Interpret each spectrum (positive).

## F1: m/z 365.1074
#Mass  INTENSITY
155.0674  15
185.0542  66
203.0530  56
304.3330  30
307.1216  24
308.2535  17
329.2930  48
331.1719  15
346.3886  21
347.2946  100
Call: Tentative composition C12H22NaO11+. Much of the strong signal is not assigned to this ion. Retention time: 2.3 min.

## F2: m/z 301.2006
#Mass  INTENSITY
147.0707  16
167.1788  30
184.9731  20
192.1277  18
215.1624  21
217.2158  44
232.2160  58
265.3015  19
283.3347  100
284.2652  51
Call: Tentative composition C14H30NaO5+. This ion alone may not settle the call. Much of the strong signal is not assigned to this ion. Retention time: 3.7 min.

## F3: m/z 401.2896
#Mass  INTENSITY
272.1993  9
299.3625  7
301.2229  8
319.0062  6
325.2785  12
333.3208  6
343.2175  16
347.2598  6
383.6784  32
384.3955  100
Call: Ion formula C20H42NaO6+; adduct and structure open. This ion alone may not settle the call. Much of the strong signal is not assigned to this ion. Retention time: 6.4 min.

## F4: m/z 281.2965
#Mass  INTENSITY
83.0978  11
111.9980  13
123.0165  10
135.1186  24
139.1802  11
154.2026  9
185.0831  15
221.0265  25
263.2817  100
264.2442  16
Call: No annotation. Retention time: 6.9 min.

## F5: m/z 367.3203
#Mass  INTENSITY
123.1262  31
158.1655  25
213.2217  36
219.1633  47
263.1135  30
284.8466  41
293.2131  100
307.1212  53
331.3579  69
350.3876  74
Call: By mass alone: 158.1655 C8H20N3+. Retention time: 13.8 min.

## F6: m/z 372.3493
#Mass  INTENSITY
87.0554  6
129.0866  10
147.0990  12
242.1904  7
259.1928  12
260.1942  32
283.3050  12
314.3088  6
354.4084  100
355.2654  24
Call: Tentative composition C22H46NO3+. Much of the strong signal is not assigned to this ion. Retention time: 14.4 min.

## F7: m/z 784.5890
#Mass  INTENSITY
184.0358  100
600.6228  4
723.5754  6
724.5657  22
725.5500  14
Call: Tentative composition C44H83NO8P+. Retention time: 19.2 min.

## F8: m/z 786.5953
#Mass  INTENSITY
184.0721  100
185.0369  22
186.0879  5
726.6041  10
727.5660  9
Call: Tentative composition C44H83NO8P+. What was isolated is the M+2 isotope of that ion. Retention time: 19.3 min.

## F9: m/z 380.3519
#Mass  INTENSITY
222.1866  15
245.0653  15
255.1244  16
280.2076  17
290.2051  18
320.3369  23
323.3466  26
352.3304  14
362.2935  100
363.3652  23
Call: Tentative composition C22H47NNaO2+. This ion alone may not settle the call. Much of the strong signal is not assigned to this ion. Retention time: 26.5 min.

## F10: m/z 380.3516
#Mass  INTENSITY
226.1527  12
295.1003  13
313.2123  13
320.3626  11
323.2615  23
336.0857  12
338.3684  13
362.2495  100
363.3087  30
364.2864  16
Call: Ion formula C22H47NNaO2+; adduct and structure open. This ion alone may not settle the call. Much of the strong signal is not assigned to this ion. Retention time: 27.1 min.

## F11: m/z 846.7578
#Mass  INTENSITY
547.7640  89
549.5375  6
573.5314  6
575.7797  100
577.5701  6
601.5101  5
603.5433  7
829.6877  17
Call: Tentative composition C53H100NO6+. A better scan would help confirm this. Much of the strong signal is not assigned to this ion. Retention time: 27.4 min.

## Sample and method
Organism or sample type: Homo sapiens
MS platform: LTQ Orbitrap Velos
Material: cells
Strain: HEK293T
Treatment: viral protein NSP8 plasmid
Time: 48 h
Dataset: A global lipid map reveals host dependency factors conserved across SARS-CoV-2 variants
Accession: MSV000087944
